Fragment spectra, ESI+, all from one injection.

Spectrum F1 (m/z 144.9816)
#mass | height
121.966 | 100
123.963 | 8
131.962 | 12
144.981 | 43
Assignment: Reads as inorganic or metal-containing ion. RT 12.7 min.

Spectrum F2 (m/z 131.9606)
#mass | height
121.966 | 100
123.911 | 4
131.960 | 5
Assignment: Reads as inorganic or metal-containing ion. This scan alone may not settle the call. RT 12.7 min.

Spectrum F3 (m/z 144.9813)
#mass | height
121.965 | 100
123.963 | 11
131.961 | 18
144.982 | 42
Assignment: Reads as inorganic or metal-containing ion. RT 12.7 min.

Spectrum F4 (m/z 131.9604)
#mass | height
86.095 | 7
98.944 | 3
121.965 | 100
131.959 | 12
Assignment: Reads as inorganic or metal-containing ion. This scan alone may not settle the call. RT 12.7 min.

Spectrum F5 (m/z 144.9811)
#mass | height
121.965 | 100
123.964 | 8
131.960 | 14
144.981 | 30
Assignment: Reads as inorganic or metal-containing ion. RT 12.7 min.

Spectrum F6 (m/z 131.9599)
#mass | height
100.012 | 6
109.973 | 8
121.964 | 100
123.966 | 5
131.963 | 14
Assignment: Reads as inorganic or metal-containing ion. This scan alone may not settle the call. RT 12.7 min.

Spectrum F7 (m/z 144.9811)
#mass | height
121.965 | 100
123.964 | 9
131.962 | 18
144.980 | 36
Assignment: Reads as inorganic or metal-containing ion. RT 12.7 min.

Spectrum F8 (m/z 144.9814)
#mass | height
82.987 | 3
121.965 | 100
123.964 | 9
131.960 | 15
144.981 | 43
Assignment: Reads as inorganic or metal-containing ion. RT 12.7 min.

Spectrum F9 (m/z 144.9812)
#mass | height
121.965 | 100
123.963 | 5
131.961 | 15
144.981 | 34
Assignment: Reads as inorganic or metal-containing ion. RT 12.7 min.

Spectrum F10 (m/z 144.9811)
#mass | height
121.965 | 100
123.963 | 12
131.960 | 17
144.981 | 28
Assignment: Reads as inorganic or metal-containing ion. RT 12.8 min.

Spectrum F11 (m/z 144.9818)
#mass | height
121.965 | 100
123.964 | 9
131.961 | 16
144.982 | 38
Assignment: Reads as inorganic or metal-containing ion. RT 12.8 min.

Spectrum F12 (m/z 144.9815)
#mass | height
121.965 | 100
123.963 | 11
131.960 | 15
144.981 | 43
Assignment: Reads as inorganic or metal-containing ion. RT 12.8 min.

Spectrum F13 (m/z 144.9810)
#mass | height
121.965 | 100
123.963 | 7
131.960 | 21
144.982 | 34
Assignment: Reads as inorganic or metal-containing ion. RT 12.8 min.

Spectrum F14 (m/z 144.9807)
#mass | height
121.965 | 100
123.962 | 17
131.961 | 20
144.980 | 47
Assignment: Reads as inorganic or metal-containing ion. RT 12.8 min.

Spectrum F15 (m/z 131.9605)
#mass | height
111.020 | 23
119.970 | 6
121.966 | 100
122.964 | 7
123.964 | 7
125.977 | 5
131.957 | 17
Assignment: Reads as inorganic or metal-containing ion. This scan alone may not settle the call. RT 12.8 min.

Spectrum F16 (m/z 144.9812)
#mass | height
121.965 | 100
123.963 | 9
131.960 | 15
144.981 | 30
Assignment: Reads as inorganic or metal-containing ion. RT 12.8 min.

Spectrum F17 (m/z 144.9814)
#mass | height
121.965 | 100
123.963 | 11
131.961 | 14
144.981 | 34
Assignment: Reads as inorganic or metal-containing ion. RT 12.8 min.

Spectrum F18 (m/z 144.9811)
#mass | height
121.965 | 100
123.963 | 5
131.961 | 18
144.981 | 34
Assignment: Reads as inorganic or metal-containing ion. RT 12.9 min.

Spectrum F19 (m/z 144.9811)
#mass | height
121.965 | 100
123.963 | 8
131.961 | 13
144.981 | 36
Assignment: Reads as inorganic or metal-containing ion. RT 12.9 min.

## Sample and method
Sample origin: Citrus medica
Instrument: maXis 4G
Extract: ethanol
Strain: Citron
Material: leaf
Study: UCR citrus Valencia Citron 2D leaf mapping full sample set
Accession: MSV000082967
